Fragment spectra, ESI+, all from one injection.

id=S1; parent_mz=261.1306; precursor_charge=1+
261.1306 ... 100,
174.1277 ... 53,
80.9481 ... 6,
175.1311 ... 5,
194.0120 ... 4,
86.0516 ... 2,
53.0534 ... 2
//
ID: Ion formula C10H22NaO6+; adduct and structure open. Another ion of the same compound would help confirm this. tR 2.6 min.

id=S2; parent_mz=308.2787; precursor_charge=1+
89.0597 ... 100,
151.0964 ... 79 [C6H15O4+],
71.0858 ... 32 [C5H11+],
133.0859 ... 25,
85.1012 ... 25 [C6H13+],
57.0703 ... 25 [C4H9+],
291.2527 ... 19 [C16H35O4+ (NH3 lost)],
107.0703 ... 9 [C4H11O3+],
98.9843 ... 3,
291.1583 ... 2,
73.0650 ... 2,
109.1011 ... 2
//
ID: [M+NH4]+ of C16H34O4; a weak lead is 2-[2-(2-decoxyethoxy)ethoxy]ethanol, CCCCCCCCCCOCCOCCOCCO or something close to it. (p = 0.52). tR 2.7 min.
Structure candidates for C16H34O4 [M+NH4]+, most likely first: 2-[2-(2-decoxyethoxy)ethoxy]ethanol, CCCCCCCCCCOCCOCCOCCO, p=0.31 | 2-[2-[2-(8-methylnonoxy)ethoxy]ethoxy]ethanol, CC(C)CCCCCCCOCCOCCOCCO, p=0.14 | 2-[2-[2-(3-methylnonoxy)ethoxy]ethoxy]ethanol, CCCCCCC(C)CCOCCOCCOCCO, p=0.06 | 2-[2-[2-(7-methylnonoxy)ethoxy]ethoxy]ethanol, CCC(C)CCCCCCOCCOCCOCCO, p=0.04 | other, p=0.45

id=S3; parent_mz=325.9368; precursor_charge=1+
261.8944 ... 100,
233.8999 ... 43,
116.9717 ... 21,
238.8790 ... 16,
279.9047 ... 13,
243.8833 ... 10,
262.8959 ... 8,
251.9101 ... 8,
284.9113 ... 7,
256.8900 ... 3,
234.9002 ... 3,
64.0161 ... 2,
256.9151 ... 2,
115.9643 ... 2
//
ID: Likely inorganic or metal-containing ion. (p = 0.80). tR 2.7 min.

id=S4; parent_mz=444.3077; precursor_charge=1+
199.0729 ... 100 [C6H16O5P+],
299.1609 ... 74 [C12H28O6P+],
399.2506 ... 51 [C18H40O7P+ (C2H7N lost)],
57.0703 ... 48 [C4H9+],
101.0961 ... 36 [C6H13O+],
83.0856 ... 23 [C6H11+],
55.0547 ... 16 [C4H7+],
89.0596 ... 15 [C4H9O2+],
143.0106 ... 11 [C2H8O5P+],
315.1800 ... 10,
133.0859 ... 9 [C6H13O3+],
98.9842 ... 8 [H4O4P+],
121.0647 ... 7 [C8H9O+],
165.0915 ... 4 [C10H13O2+],
400.2531 ... 4,
427.3051 ... 4,
59.0496 ... 4,
300.1650 ... 3,
124.9998 ... 3,
243.0996 ... 2,
225.0887 ... 2,
209.1167 ... 2
//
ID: Likely formula C20H43O7P ([M+NH4]+, ion C20H47NO7P+). (p = 0.87). tR 2.7 min.

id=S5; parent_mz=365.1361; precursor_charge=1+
365.1361 ... 100 [precursor],
89.0596 ... 17,
151.0966 ... 12 [C6H15O4+],
57.0704 ... 9 [C4H9+],
85.0648 ... 5 [C5H9O+],
73.0288 ... 5 [C3H5O2+],
243.0990 ... 4 [C13H16NaO3+],
123.1175 ... 3 [C9H15+],
199.1686 ... 3,
197.1523 ... 3,
69.0705 ... 3 [C5H9+],
85.0494 ... 3,
135.1064 ... 2,
71.0858 ... 2 [C5H11+],
92.1285 ... 2,
194.8391 ... 2,
55.0398 ... 2
//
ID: Tentative composition C20H22NaO5+. This spectrum alone may not be enough to confirm it. (p = 0.56). tR 2.7 min.

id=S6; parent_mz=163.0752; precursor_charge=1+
105.0335 ... 100 [C7H5O+ (C3H6O lost)],
122.0712 ... 38,
163.0750 ... 25 [precursor],
140.0814 ... 6,
135.0913 ... 5,
95.0601 ... 5,
136.0859 ... 4,
120.0802 ... 4,
131.9732 ... 4,
124.0992 ... 3,
158.9314 ... 3,
120.8814 ... 3
//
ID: Likely formula C10H10O2 ([M+H]+, ion C10H11O2+). (p = 0.86). tR 2.7 min.
Structure candidates for C10H10O2 [M+H]+, most likely first: 3-methyl-2,4-benzodioxepine, CC1OC=c2ccccc2=CO1, p=0.26 | Benzoylacetone, CC(=O)CC(=O)c1ccccc1, p=0.20 | Allyl benzoate, C=CCOC(=O)c1ccccc1, p=0.14 | other, p=0.40

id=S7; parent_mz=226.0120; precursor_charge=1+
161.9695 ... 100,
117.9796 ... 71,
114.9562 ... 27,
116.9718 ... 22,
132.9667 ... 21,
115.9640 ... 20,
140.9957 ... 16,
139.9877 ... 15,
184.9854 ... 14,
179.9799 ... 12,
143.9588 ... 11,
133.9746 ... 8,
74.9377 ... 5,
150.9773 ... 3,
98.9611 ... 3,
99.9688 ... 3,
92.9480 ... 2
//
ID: Likely inorganic or metal-containing ion. (p = 0.80). tR 2.7 min.

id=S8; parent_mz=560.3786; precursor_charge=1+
103.0389 ... 100 [C4H7O3+],
87.0440 ... 65 [C4H7O2+],
89.0597 ... 46 [C4H9O2+],
133.0857 ... 33 [C6H13O3+],
131.0701 ... 32 [C6H11O3+],
71.0857 ... 29 [C5H11+],
121.0647 ... 20 [C8H9O+],
85.1012 ... 20 [C6H13+],
175.0963 ... 18 [C8H15O4+],
291.2313 ... 18 [C19H31O2+],
165.0910 ... 17 [C10H13O2+],
247.2054 ... 17 [C17H27O+],
147.0654 ... 12 [C6H11O4+],
57.0703 ... 10 [C4H9+],
99.0439 ... 10 [C5H7O2+],
135.0803 ... 9 [C9H11O+],
177.1120 ... 8 [C8H17O4+],
417.2122 ... 8 [C20H33O9+],
147.0790 ... 8,
285.1692 ... 8 [C15H25O5+],
209.1174 ... 7 [C12H17O3+],
155.0704 ... 7 [C8H11O3+]
//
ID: [M+NH4]+ of C29H50O9; a weak lead is CCCCCCCCCc1ccc(OCCOCCOCCOCCOCCOCCOCC(=O)O)cc1 or something close to it. (p = 0.52). tR 2.7 min.
Structure candidates for C29H50O9 [M+NH4]+, most likely first: CCCCCCCCCc1ccc(OCCOCCOCCOCCOCCOCCOCC(=O)O)cc1, p=0.36 | CCC(C)CCC(CC)c1ccc(OCCOCCOCCOCCOCCOCCOCC(=O)O)cc1, p=0.08 | other, p=0.56

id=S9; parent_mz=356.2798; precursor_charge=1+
338.3417 ... 100,
97.1012 ... 47 [C7H13+],
57.0703 ... 44 [C4H9+],
83.0856 ... 42 [C6H11+],
69.0702 ... 34 [C5H9+],
227.1278 ... 31 [C12H19O4+],
321.3149 ... 31,
95.0855 ... 30 [C7H11+],
71.0858 ... 25 [C5H11+],
109.1012 ... 22 [C8H13+],
135.1170 ... 22 [C10H15+],
303.3043 ... 20,
81.0701 ... 20 [C6H9+],
121.0648 ... 18 [C8H9O+],
165.0910 ... 18 [C10H13O2+],
121.1008 ... 16 [C9H13+],
111.1167 ... 16 [C8H15+],
149.1326 ... 14 [C11H17+],
107.0854 ... 13 [C8H11+],
55.0547 ... 12 [C4H7+],
93.0698 ... 12 [C7H9+],
114.0911 ... 12
//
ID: Tentative composition C20H38NO4+. (p = 0.63). tR 2.7 min.

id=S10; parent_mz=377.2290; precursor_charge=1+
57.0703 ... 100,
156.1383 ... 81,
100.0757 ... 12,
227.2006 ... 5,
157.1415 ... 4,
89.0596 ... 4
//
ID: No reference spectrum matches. Candidate ion formulas, none certain: C17H33N2O7+ 0.20. tR 2.7 min.

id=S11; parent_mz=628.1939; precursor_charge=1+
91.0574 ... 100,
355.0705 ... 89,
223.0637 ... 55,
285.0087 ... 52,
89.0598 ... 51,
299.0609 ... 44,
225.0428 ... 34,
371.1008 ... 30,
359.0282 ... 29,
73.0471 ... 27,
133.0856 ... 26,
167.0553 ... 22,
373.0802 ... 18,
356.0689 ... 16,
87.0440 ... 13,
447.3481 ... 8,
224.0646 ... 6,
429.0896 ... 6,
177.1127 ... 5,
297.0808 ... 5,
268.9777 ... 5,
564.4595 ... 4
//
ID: Likely siloxane background ion. (p = 0.95). tR 2.7 min.

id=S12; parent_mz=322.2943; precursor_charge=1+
89.0597 ... 100,
151.0965 ... 72 [C6H15O4+],
57.0703 ... 30 [C4H9+],
71.0858 ... 25 [C5H11+],
133.0859 ... 23,
85.1012 ... 21 [C6H13+],
305.2685 ... 15 [C17H37O4+ (NH3 lost)],
107.0704 ... 10 [C4H11O3+],
299.0604 ... 5,
59.0497 ... 2,
87.0442 ... 2
//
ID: [M+NH4]+ of C17H36O4; a weak lead is 2-[2-(2-undecoxyethoxy)ethoxy]ethanol, CCCCCCCCCCCOCCOCCOCCO or something close to it. Likely class: Organooxygen compounds. (p = 0.53). tR 2.7 min.
Structure candidates for C17H36O4 [M+NH4]+, most likely first: 2-[2-(2-undecoxyethoxy)ethoxy]ethanol, CCCCCCCCCCCOCCOCCOCCO, p=0.42 | other, p=0.58

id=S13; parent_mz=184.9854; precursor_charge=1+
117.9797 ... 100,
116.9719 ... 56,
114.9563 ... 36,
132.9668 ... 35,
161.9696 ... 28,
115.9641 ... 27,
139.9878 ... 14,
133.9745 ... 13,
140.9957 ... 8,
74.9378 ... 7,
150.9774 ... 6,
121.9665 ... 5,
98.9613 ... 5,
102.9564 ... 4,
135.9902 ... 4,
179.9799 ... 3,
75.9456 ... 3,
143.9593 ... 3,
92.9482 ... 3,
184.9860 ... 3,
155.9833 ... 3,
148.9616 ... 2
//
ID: Likely inorganic or metal-containing ion. (p = 0.80). tR 2.7 min.

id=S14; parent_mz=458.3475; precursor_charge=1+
89.0597 ... 100,
315.1807 ... 93 [C16H27O6+],
121.0645 ... 68 [C8H9O+],
133.0862 ... 64,
165.0910 ... 49 [C10H13O2+],
71.0858 ... 44 [C5H11+],
85.1012 ... 37 [C6H13+],
441.3210 ... 28 [C25H45O6+ (NH3 lost)],
291.2307 ... 23,
57.0703 ... 21 [C4H9+],
209.1172 ... 18 [C12H17O3+],
177.1121 ... 10,
247.2046 ... 10 [C17H27O+],
458.3419 ... 7,
87.0441 ... 7 [C4H7O2+],
109.1010 ... 6 [C8H13+],
91.0543 ... 6 [C7H7+],
271.1544 ... 5 [C14H23O5+],
279.8067 ... 5,
102.9911 ... 5,
69.0706 ... 5 [C5H9+],
282.2132 ... 5
//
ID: [M+NH4]+ of C25H44O6; a weak lead is CCCCCCCCCc1ccc(OCCOCCOCCOCCOCCO)cc1 or something close to it. (p = 0.51). tR 2.8 min.
Structure candidates for C25H44O6 [M+NH4]+, most likely first: CCCCCCC(C)(C)c1ccc(OCCOCCOCCOCCOCCO)cc1, p=0.28 | CCCCCCCCCc1ccc(OCCOCCOCCOCCOCCO)cc1, p=0.14 | other, p=0.58

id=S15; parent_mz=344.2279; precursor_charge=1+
89.0597 ... 100 [C4H9O2+],
133.0859 ... 65 [C6H13O3+],
327.2011 ... 33 [C14H31O8+ (NH3 lost)],
177.1120 ... 14 [C8H17O4+],
106.0862 ... 7,
87.0440 ... 3,
88.0757 ... 3,
95.0854 ... 3,
328.2042 ... 3,
283.1740 ... 2,
239.1488 ... 2,
107.0703 ... 2
//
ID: Tentatively heptaethylene glycol, OCCOCCOCCOCCOCCOCCOCCO (C14H30O8, [M+NH4]+). Likely class: Organooxygen compounds. (p = 0.63). tR 2.8 min.
Structure candidates for C14H30O8 [M+NH4]+, most likely first: heptaethylene glycol, OCCOCCOCCOCCOCCOCCOCCO, p=0.63 | other, p=0.37

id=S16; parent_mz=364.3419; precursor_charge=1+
151.0965 ... 100 [C6H15O4+],
89.0598 ... 100,
71.0857 ... 22 [C5H11+],
133.0862 ... 20,
57.0704 ... 18 [C4H9+],
241.2152 ... 17,
85.1011 ... 16 [C6H13+],
347.3144 ... 5 [C20H43O4+ (NH3 lost)],
107.0703 ... 4,
152.0995 ... 3,
83.0855 ... 3,
59.0497 ... 2,
69.0705 ... 2,
87.0441 ... 2,
178.1595 ... 2,
266.2425 ... 2,
127.0854 ... 2,
179.9682 ... 2
//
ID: [M+NH4]+ of C20H42O4; a weak lead is 2-[2-(2-tetradecoxyethoxy)ethoxy]ethanol, CCCCCCCCCCCCCCOCCOCCOCCO or something close to it. (p = 0.58). tR 2.8 min.
Structure candidates for C20H42O4 [M+NH4]+, most likely first: 2-[2-(2-tetradecoxyethoxy)ethoxy]ethanol, CCCCCCCCCCCCCCOCCOCCOCCO, p=0.58 | other, p=0.42

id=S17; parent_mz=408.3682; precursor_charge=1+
89.0597 ... 100,
195.1230 ... 55 [C8H19O5+],
133.0859 ... 46,
71.0858 ... 32 [C5H11+],
57.0703 ... 31 [C4H9+],
391.3414 ... 24 [C22H47O5+ (NH3 lost)],
85.1014 ... 18 [C6H13+],
99.0804 ... 17 [C6H11O+],
107.0704 ... 11 [C4H11O3+],
177.1121 ... 9,
151.0967 ... 7 [C6H15O4+],
113.0957 ... 5 [C7H13O+],
90.0630 ... 4,
156.1386 ... 4,
59.0496 ... 4,
251.0467 ... 3,
87.0440 ... 3,
83.0855 ... 3,
69.0702 ... 2,
85.0650 ... 2,
99.1169 ... 2
//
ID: [M+NH4]+ of C22H46O5; a weak lead is 2-[2-[2-(2-tetradecoxyethoxy)ethoxy]ethoxy]ethanol, CCCCCCCCCCCCCCOCCOCCOCCOCCO or something close to it. Likely class: Organooxygen compounds. (p = 0.52). tR 2.8 min.
Structure candidates for C22H46O5 [M+NH4]+, most likely first: 2-[2-[2-(2-tetradecoxyethoxy)ethoxy]ethoxy]ethanol, CCCCCCCCCCCCCCOCCOCCOCCOCCO, p=0.40 | other, p=0.60

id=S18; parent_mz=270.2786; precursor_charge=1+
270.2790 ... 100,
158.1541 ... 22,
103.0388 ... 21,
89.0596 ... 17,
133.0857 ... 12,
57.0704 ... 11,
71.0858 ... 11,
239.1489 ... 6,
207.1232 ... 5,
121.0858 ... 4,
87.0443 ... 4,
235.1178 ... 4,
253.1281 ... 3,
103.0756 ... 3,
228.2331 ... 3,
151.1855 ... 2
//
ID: Likely formula C17H35NO ([M+H]+, ion C17H36NO+). tR 2.8 min.

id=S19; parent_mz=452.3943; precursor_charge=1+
89.0598 ... 100,
133.0860 ... 53,
239.1488 ... 32 [C10H23O6+],
71.0859 ... 28 [C5H11+],
57.0704 ... 22 [C4H9+],
85.1013 ... 17 [C6H13+],
149.0234 ... 11,
435.3671 ... 10 [C24H51O6+ (NH3 lost)],
177.1121 ... 9,
103.0391 ... 8 [C4H7O3+],
227.2013 ... 5 [C14H27O2+],
103.0753 ... 4,
87.0441 ... 3,
83.0855 ... 3,
447.3449 ... 3,
151.0970 ... 3,
107.0700 ... 2,
89.9122 ... 2
//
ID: Likely CCCCCCCCCCCCCCOCCOCCOCCOCCOCCO or a close isomer (C24H50O6, [M+NH4]+). (p = 0.73). tR 2.8 min.
Structure candidates for C24H50O6 [M+NH4]+, most likely first: CCCCCCCCCCCCCCOCCOCCOCCOCCOCCO, p=0.73 | other, p=0.27

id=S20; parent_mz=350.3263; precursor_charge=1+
151.0965 ... 100 [C6H15O4+],
89.0597 ... 75,
57.0703 ... 40 [C4H9+],
71.0858 ... 39 [C5H11+],
85.1013 ... 28 [C6H13+],
227.2003 ... 21,
133.0858 ... 17,
333.3002 ... 14 [C19H41O4+ (NH3 lost)],
185.1534 ... 9 [C11H21O2+],
107.0701 ... 3,
99.1169 ... 3,
152.0996 ... 2,
73.0651 ... 2
//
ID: [M+NH4]+ of C19H40O4; a weak lead is 2-[2-(2-tridecoxyethoxy)ethoxy]ethanol, CCCCCCCCCCCCCOCCOCCOCCO or something close to it. (p = 0.58). tR 2.8 min.
Structure candidates for C19H40O4 [M+NH4]+, most likely first: 2-[2-(2-tridecoxyethoxy)ethoxy]ethanol, CCCCCCCCCCCCCOCCOCCOCCO, p=0.58 | 2-[2-[2-(11-methyldodecoxy)ethoxy]ethoxy]ethanol, CC(C)CCCCCCCCCCOCCOCCOCCO, p=0.07 | other, p=0.35

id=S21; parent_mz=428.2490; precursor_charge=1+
89.0598 ... 100 [C4H9O2+],
411.2231 ... 70 [C18H35O10+ (NH3 lost)],
133.0857 ... 53 [C6H13O3+],
87.0443 ... 49 [C4H7O2+],
111.0441 ... 34 [C6H7O2+],
99.0441 ... 30 [C5H7O2+],
69.0339 ... 29 [C4H5O+],
319.3004 ... 28,
237.1123 ... 27,
155.0702 ... 27 [C8H11O3+],
173.0811 ... 13 [C8H13O4+],
81.0700 ... 13 [C6H9+],
95.0857 ... 13 [C7H11+],
97.1012 ... 12 [C7H13+],
109.1014 ... 12 [C8H13+],
83.0855 ... 11 [C6H11+],
69.0701 ... 11 [C5H9+],
131.0705 ... 11 [C6H11O3+],
209.1172 ... 11 [C12H17O3+],
301.2901 ... 10,
151.0969 ... 10 [C6H15O4+],
177.1119 ... 10 [C8H17O4+]
//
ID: Likely formula C18H34O10 ([M+NH4]+, ion C18H38NO10+). (p = 0.80). tR 2.8 min.
Structure candidates for C18H34O10 [M+NH4]+, most likely first: OCCOCCOCCOC1COC2C(OCCOCCOCCO)COC12 (in silico), p=0.15 | other, p=0.85

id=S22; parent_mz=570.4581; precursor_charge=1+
89.0597 ... 100 [C4H9O2+],
133.0859 ... 59 [C6H13O3+],
71.0857 ... 27 [C5H11+],
57.0703 ... 24 [C4H9+],
227.2004 ... 24 [C14H27O2+],
177.1121 ... 21 [C8H17O4+],
85.1012 ... 21 [C6H13+],
371.2281 ... 19 [C16H35O9+],
87.0443 ... 4 [C4H7O2+],
117.0913 ... 4,
97.1012 ... 4,
551.0901 ... 4,
447.3493 ... 4,
553.4286 ... 3,
255.2306 ... 3,
73.0651 ... 3,
389.4256 ... 3,
329.3659 ... 3,
95.0900 ... 3,
91.1060 ... 2
//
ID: [M+NH4]+ of C29H60O9; a weak lead is CCCCCCCCCCCCCOCCOCCOCCOCCOCCOCCOCCOCCO or something close to it. (p = 0.52). tR 2.8 min.
Structure candidates for C29H60O9 [M+NH4]+, most likely first: CCCCCCCCCCCCCOCCOCCOCCOCCOCCOCCOCCOCCO, p=0.41 | CC(C)CCCCCCCCCCOCCOCCOCCOCCOCCOCCOCCOCCO, p=0.10 | other, p=0.49

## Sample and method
Acquired on: Q Exactive
Run details: method: C18 Polar column, Q Exactive, LC-MS/MS; run type: blank
Project: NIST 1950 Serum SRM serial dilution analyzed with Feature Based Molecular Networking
Keywords: Benchmark
Accession: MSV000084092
